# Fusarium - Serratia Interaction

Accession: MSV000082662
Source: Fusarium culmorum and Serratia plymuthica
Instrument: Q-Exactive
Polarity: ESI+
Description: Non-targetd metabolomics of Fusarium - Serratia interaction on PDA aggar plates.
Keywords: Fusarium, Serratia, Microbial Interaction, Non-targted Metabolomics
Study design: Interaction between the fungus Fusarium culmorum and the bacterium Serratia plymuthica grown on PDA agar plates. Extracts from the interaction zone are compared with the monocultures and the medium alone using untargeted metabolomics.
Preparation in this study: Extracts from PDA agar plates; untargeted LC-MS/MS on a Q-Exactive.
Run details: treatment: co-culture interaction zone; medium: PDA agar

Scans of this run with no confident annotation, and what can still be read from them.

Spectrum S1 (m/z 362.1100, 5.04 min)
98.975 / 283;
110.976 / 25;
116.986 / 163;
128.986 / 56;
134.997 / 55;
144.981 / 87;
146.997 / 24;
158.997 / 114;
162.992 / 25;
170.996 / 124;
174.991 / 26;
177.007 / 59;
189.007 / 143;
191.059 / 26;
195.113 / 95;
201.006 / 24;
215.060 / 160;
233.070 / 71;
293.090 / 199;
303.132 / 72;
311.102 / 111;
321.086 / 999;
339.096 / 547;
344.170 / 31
Likely metal adduct ion.

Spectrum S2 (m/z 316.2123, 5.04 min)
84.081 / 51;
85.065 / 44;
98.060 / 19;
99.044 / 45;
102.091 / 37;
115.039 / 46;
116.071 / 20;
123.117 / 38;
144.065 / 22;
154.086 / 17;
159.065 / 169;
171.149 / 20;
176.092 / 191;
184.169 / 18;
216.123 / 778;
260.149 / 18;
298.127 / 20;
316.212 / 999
Fragments: 216.123 C10H18NO4+, 176.092 C7H14NO4+, 159.065 C7H11O4+. [M+H]+ of C16H29NO5; best candidate, uncertain: COC(=O)CCC(=O)OCCN1C(C)(C)CC(O)CC1(C)C.
Candidates for C16H29NO5 [M+H]+, with the chance of each: COC(=O)CCC(=O)OCCN1C(C)(C)CC(O)CC1(C)C: 0.66; C=C(CC(=O)OC)OOCCN1C(C)(C)CC(O)CC1(C)C: 0.06; COC(=O)CCC(=O)OCCN1C(C)(C)CCC(O)C1(C)C: 0.03; other: 0.25

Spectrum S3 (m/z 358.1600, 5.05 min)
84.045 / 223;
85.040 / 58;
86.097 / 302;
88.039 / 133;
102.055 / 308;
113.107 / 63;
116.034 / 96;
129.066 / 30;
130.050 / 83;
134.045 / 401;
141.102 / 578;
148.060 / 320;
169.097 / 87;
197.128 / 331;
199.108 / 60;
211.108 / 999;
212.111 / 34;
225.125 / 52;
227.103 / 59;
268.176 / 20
Fragments with one fitting formula: 116.034 C4H6NO3+, 102.055 C4H8NO2+, 88.039 C3H6NO2+, 86.097 C5H12N+, 84.045 C4H6NO+. Possible markers: 86.097 (leucine or isoleucine immonium), 84.045 (glutamate or glutamine fragment). Tentative formulas, best first: C15H24N3O7+, score 0.09.

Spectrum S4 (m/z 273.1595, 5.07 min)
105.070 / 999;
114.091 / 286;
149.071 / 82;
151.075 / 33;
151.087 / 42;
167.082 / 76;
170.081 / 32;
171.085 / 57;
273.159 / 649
Fragments with one fitting formula: 105.070 C8H9+. Tentative formulas, best first: C16H21N2O2+, score 0.90. If right, neutral C16H20N2O2, [M+H]+.

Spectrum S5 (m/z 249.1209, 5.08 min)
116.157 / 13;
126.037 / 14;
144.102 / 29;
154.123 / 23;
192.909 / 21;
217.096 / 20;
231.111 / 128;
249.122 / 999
Losses from the precursor: H2O to 231.111. Assigned ions: 231.111 C11H16N2NaO2+, 154.123 C9H16NO+, 144.102 C7H14NO2+. Best ion formula, uncertain: C11H18N2NaO3+.

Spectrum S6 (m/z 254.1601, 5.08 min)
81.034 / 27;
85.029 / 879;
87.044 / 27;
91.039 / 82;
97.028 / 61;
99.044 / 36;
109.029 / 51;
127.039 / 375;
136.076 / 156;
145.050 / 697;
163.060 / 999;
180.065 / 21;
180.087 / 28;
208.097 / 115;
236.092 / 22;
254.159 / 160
C10H24NO6+; most likely C10H20O6 as [M+NH4]+. No structure assigned. Much of the strong signal is not assigned to this ion.

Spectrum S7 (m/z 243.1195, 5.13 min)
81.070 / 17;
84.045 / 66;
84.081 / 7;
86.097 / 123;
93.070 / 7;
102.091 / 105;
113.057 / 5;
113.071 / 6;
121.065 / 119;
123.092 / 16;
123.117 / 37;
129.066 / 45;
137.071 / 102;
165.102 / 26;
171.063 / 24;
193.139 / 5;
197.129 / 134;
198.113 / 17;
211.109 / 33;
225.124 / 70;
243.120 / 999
Fragments with one fitting formula: 93.070 C7H9+, 81.070 C6H9+.

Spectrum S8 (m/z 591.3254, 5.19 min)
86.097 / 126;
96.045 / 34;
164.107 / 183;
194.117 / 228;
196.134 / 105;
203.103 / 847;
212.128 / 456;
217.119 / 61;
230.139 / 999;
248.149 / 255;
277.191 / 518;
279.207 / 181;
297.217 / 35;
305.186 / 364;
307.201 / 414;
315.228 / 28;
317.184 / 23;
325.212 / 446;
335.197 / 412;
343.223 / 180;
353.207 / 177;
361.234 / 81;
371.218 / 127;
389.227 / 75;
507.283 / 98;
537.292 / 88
Fragments with one fitting formula: 164.107 C10H14NO+, 86.097 C5H12N+.

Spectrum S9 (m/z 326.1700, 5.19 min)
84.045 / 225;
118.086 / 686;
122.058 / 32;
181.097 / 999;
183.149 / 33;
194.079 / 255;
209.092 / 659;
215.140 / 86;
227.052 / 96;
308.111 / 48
Fragments: 209.092 C10H13N2O3+, 181.097 C9H13N2O2+, 118.086 C5H12NO2+. C15H24N3O5+; most likely C15H23N3O5 as [M+H]+. No structure assigned.
Candidates, with the chance of each: CC(C)C(NC(=O)C1CCCN1C(=O)C1CCC(=O)N1)C(=O)O as [M+H]+ (in silico): 0.16; Glu-Pro-Val, CC(C)C(NC(=O)C1CCCN1C(=O)C(N)CCC(=O)O)C(=O)O as [M+H-H2O]+: 0.08; other: 0.76

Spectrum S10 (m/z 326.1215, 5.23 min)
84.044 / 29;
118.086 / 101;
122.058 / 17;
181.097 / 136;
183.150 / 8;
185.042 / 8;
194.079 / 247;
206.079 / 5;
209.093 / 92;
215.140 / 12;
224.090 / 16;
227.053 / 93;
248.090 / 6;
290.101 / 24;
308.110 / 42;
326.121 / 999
Losses from the precursor: H2O to 308.110, C5H8O4 to 194.079. Best ion formula, uncertain: C13H21NNaO7+. Another ion of the same compound would help confirm this.

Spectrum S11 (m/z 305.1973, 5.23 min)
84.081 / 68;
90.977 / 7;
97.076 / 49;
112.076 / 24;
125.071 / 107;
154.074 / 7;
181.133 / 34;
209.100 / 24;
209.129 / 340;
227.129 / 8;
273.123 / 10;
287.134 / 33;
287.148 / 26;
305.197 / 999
Peaks explained: 209.129 C11H17N2O2+, 125.071 C6H9N2O+. C16H25N4O2+; most likely C16H24N4O2 as [M+H]+. No structure assigned.

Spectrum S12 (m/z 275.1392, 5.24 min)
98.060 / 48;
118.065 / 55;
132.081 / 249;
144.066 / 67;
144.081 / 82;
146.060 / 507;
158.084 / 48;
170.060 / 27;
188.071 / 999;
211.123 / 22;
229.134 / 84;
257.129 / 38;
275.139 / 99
Tentatively 3-(1H-indol-3-yl)-2-(2-methylpropanamido)propanoic acid, CC(C)C(=O)NC(Cc1c[nH]c2ccccc12)C(=O)O or a related isomer (C15H18N2O3, [M+H]+).

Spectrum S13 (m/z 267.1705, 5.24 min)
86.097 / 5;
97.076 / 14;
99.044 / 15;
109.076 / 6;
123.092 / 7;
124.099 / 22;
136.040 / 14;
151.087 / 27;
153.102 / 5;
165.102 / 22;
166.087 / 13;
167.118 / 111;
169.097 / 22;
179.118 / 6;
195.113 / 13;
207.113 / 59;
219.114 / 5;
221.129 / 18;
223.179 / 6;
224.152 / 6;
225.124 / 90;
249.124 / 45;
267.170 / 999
Losses from the precursor: C3H6 to 225.124, C2H6O to 221.129. Assigned ions: 225.124 C11H17N2O3+, 207.113 C11H15N2O2+, 169.097 C8H13N2O2+, 167.118 C9H15N2O+, 165.102 C9H13N2O+, 151.087 C8H11N2O+. C14H23N2O3+; most likely C14H22N2O3 as [M+H]+. No structure assigned.

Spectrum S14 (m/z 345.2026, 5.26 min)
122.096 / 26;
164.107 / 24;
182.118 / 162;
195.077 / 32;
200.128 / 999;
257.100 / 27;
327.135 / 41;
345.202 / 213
Main product ions: 200.128 C10H18NO3+, 182.118 C10H16NO2+. C16H29N2O6+; most likely C16H28N2O6 as [M+H]+. No structure assigned.

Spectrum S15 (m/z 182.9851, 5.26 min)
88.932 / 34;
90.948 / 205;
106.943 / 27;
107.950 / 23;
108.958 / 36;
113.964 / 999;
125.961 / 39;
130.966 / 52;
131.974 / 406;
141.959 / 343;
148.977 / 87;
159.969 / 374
Likely inorganic or metal-containing ion.

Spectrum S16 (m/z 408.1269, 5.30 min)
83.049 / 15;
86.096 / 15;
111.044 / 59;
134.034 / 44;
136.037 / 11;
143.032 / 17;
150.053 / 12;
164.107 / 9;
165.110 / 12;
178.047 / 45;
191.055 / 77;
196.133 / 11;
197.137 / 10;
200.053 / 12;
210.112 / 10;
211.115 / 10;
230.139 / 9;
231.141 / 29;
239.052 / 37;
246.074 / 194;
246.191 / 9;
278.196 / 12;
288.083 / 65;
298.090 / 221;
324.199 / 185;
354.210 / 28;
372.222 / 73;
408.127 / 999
Losses from the precursor: C6H10O5 to 246.074. Fragments with one fitting formula: 86.096 C5H12N+, 83.049 C5H7O+.

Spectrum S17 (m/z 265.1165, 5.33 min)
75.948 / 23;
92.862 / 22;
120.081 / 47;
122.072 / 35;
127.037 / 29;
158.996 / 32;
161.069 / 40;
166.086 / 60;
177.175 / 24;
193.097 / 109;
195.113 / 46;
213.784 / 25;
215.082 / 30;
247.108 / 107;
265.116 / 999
Best ion formula, uncertain: C11H18N2NaO4+. A better scan would help confirm this.

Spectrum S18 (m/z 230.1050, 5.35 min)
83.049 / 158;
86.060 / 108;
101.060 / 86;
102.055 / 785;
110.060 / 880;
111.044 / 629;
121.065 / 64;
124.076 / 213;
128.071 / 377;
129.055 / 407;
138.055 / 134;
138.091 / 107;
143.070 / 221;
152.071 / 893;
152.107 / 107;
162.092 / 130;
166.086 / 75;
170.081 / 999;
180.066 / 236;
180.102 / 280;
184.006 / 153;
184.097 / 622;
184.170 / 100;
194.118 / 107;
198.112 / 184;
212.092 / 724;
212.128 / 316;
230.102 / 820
Fragment formulas: 170.081 C8H12NO3+, 152.071 C8H10NO2+. C10H16NO5+; most likely C10H15NO5 as [M+H]+. No structure assigned.

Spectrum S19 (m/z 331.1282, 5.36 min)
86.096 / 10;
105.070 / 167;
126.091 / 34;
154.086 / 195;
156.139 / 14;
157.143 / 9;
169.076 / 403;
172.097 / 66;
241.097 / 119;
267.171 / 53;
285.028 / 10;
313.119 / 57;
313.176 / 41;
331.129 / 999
Losses from the precursor: H2O to 313.119, C6H10O5 to 169.076. Best ion formula, uncertain: C17H19N2O5+.
